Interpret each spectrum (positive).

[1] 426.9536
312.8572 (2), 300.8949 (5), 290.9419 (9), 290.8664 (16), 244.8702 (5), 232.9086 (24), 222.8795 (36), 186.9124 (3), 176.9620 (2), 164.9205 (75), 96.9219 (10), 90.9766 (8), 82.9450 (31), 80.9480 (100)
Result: Likely inorganic or metal-containing ion. (p = 0.80). Observed at 36 s.

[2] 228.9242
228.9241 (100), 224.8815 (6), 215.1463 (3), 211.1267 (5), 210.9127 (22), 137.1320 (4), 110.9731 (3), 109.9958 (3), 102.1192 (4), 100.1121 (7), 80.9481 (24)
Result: Likely inorganic or metal-containing ion. (p = 0.80). Observed at 45 s.

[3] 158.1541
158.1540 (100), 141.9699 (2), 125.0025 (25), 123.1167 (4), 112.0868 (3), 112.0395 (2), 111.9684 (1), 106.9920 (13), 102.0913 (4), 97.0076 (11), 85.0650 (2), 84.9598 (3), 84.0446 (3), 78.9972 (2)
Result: Ion formula probably C9H20NO+. This spectrum alone may not be enough to confirm it. Observed at 52 s.

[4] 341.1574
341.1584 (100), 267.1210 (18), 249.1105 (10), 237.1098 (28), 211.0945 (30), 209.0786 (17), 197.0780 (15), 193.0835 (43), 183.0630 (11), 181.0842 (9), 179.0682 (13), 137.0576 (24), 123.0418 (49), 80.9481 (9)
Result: C15H26NaO7+; most likely C15H26O7 as [M+Na]+. No structure assigned. (p = 0.77). Observed at 365 s.
Peak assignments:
- 137.0576 C6H10NaO2+
- 179.0682 C8H12NaO3+
- 181.0842 C8H14NaO3+
- 183.0630 C7H12NaO4+
- 193.0835 C9H14NaO3+
- 197.0780 C8H14NaO4+
- 209.0786 C9H14NaO4+
- 211.0945 C9H16NaO4+
- 237.1098 C11H18NaO4+
- 249.1105 C12H18NaO4+
- 267.1210 C12H20NaO5+
- 341.1584 precursor

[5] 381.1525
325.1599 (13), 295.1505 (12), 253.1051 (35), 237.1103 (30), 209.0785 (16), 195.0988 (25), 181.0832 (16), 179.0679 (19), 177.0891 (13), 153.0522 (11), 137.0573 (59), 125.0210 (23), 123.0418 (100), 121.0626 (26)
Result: Formula candidates: C17H26NaO8+ (89% of fragment height). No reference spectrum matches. Observed at 509 s.

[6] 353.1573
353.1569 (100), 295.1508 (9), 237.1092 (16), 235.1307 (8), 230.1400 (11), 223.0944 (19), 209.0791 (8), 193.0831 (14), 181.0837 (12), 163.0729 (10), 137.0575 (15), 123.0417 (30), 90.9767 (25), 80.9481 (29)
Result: Ion formula probably C16H26NaO7+. (p = 0.59). Observed at 519 s.
Peak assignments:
- 137.0575 C6H10NaO2+
- 163.0729 C8H12NaO2+
- 181.0837 C8H14NaO3+
- 193.0831 C9H14NaO3+
- 209.0791 C9H14NaO4+
- 223.0944 C10H16NaO4+
- 235.1307 C12H20NaO3+
- 237.1092 C11H18NaO4+
- 353.1569 precursor

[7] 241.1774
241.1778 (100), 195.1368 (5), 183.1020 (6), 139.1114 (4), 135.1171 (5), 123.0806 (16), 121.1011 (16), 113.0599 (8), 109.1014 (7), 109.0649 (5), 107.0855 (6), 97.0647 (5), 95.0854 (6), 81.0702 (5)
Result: Formula candidates: C12H26NaO3+ (73% of fragment height). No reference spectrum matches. Observed at 568 s.

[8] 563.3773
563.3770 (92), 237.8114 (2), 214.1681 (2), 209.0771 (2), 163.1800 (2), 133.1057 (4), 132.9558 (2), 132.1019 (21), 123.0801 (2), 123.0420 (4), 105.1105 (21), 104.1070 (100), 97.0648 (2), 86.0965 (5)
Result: [M+H]+ of C32H51NO7; a weak lead is LDGCC 22:6, CCC=CCC=CCC=CCC=CCC=CCC=CCCC(=O)OCC(O)COC(OCC[N+](C)(C)C)C(=O)[O-] or something close to it. What was isolated is the M+1 isotope of that ion. (p = 0.62). Observed at 606 s.

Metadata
Organism listed for the study: Coral
Instrument: Q Exactive
Project: Coral Organelles
Repository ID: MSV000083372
